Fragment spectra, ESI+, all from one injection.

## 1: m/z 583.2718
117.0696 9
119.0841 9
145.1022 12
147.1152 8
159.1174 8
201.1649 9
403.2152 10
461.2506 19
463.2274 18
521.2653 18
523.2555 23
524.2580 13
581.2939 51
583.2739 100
Ion formula probably C27H44NaO12+. A better scan would help confirm this. tR 5.5 min.

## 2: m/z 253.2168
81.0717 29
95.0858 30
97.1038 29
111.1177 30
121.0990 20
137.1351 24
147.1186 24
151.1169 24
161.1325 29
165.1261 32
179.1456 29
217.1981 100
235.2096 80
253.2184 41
Ion formula probably C16H29O2+. Another ion of the same compound would help confirm this. tR 5.5 min.

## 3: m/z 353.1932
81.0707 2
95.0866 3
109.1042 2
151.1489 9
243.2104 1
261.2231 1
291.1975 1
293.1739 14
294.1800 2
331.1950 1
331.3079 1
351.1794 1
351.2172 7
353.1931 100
Neutral losses: C2H4O2 to 293.1739. Fragments with one fitting formula: 151.1489 C11H19+, 95.0866 C7H11+, 81.0707 C6H9+. tR 5.6 min.

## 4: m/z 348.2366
81.0682 14
82.0775 9
95.0875 58
109.1010 19 C8H13+
121.0472 8
151.1482 100 C11H19+ (C6H15NO6 lost)
152.1491 8
191.1854 13
196.1022 9
211.1704 53 C13H23O2+ (C4H11NO4 lost)
269.2144 8
271.1892 57
271.2372 11
272.1897 14
Ion formula probably C17H34NO6+. A better scan would help confirm this. Confidence 0.66. tR 5.6 min.

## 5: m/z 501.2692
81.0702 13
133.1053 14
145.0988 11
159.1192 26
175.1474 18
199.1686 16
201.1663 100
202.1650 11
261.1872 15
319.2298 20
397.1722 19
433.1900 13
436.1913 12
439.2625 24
The ion is C25H41O10+. A better scan would help confirm this. Much of the strong signal is not assigned to this ion. tR 5.6 min.

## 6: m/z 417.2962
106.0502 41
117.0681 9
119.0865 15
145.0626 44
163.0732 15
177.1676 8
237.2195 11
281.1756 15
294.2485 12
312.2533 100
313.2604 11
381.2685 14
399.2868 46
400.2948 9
Ion formula probably C21H41N2O6+. A better scan would help confirm this. tR 5.6 min.

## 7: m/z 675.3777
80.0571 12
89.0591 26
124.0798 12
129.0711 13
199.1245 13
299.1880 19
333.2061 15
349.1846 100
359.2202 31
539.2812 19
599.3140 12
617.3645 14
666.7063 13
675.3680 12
Fragments with one fitting formula: 129.0711 C10H9+. tR 5.7 min.

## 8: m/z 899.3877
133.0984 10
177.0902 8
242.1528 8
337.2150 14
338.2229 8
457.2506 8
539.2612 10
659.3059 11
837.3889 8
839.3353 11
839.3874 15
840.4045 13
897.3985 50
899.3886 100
Ion formula probably C41H64NaO20+. A better scan would help confirm this. tR 5.7 min.

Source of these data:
Species: Homo sapiens
Instrument: maXis impact HD
Sample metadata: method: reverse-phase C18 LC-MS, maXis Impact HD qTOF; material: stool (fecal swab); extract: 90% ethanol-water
Data set: American Gut Phase 1 - Metabolomics
